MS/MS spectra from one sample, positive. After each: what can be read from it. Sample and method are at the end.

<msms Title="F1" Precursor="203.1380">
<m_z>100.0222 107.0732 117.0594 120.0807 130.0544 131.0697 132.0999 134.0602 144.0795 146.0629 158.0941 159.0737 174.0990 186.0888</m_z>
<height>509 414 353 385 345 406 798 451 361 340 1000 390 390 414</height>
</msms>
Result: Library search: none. No confident formula. Eluted at 0.6 min.

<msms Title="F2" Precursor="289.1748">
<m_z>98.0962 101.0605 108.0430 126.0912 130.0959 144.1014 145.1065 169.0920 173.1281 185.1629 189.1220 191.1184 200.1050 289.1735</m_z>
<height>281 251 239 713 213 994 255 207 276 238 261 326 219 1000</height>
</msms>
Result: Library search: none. Tentative formulas, best first: C13H25N2O5+, score 0.57. The first would be C13H24N2O5 as [M+H]+. Under C13H25N2O5+: assigned ions: 191.1184 C11H15N2O+, 189.1220 C8H17N2O3+, 185.1629 C10H21N2O+, 173.1281 C8H17N2O2+, 144.1014 C7H14NO2+, 126.0912 C7H12NO+, 108.0430 C6H6NO+, 101.0605 C5H9O2+, 98.0962 C6H12N+. Eluted at 0.7 min.

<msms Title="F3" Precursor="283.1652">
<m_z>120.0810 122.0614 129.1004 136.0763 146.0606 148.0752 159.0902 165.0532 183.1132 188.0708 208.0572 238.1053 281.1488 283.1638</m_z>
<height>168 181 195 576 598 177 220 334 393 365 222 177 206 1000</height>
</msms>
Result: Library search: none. Tentative formulas, best first: C14H23N2O4+, score 0.35. Losses from the precursor: C2H7N to 238.1053. Eluted at 0.9 min.

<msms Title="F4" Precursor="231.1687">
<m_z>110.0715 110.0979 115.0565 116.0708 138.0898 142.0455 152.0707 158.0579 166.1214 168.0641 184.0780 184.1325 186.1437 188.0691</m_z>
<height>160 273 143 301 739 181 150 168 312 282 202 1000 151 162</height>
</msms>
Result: Tentative composition C11H23N2O3+. A better scan would help confirm this. Confidence 0.73. Eluted at 1.0 min.
Peak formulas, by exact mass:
- 110.0979: C7H12N+
- 116.0708: C5H10NO2+
- 138.0898: C8H12NO+ (loss of C3H11NO2)
- 166.1214: C10H16NO+ (loss of CH7NO2)
- 184.1325: C10H18NO2+ (loss of CH5NO)

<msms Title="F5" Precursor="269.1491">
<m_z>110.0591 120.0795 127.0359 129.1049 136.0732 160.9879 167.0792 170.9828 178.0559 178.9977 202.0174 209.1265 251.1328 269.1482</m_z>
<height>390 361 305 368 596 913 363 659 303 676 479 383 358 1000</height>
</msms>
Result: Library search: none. No confident formula. Losses from the precursor: C2H4O2 to 209.1265. Eluted at 1.2 min.

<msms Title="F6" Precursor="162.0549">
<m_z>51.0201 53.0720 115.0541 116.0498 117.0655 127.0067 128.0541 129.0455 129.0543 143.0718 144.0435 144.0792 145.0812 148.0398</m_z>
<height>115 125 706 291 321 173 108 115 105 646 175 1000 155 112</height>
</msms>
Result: Likely formula C9H7NO2 ([M+H]+, ion C9H8NO2+). Much of the strong signal is not assigned to this ion. Eluted at 1.3 min.

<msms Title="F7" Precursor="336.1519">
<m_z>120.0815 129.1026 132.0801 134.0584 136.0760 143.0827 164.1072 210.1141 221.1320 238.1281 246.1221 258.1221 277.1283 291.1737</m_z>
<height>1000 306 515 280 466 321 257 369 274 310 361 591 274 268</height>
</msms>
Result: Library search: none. Tentative formulas, best first: C17H20F2N3O2+, score 0.30. Eluted at 1.3 min.

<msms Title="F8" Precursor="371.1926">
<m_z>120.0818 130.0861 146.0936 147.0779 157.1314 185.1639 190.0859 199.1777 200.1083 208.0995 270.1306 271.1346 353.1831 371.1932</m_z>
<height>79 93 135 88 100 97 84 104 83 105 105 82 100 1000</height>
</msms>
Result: Tentative composition C21H27N2O4+. A better scan would help confirm this. Confidence 0.67. Eluted at 1.3 min.
Peak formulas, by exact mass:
- 120.0818: C8H10N+
- 130.0861: C6H12NO2+
- 147.0779: C5H11N2O3+
- 185.1639: C10H21N2O+
- 190.0859: C11H12NO2+
- 200.1083: C13H14NO+
- 270.1306: C20H16N+
- 271.1346: C17H19O3+
- 353.1831: C21H25N2O3+ (loss of H2O)
- 371.1932: precursor

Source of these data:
Organism or sample type: Homo sapiens
Mass spectrometer: maXis
Study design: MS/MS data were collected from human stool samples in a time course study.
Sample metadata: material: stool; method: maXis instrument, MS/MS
Title: Human Stool Study from Human Stool
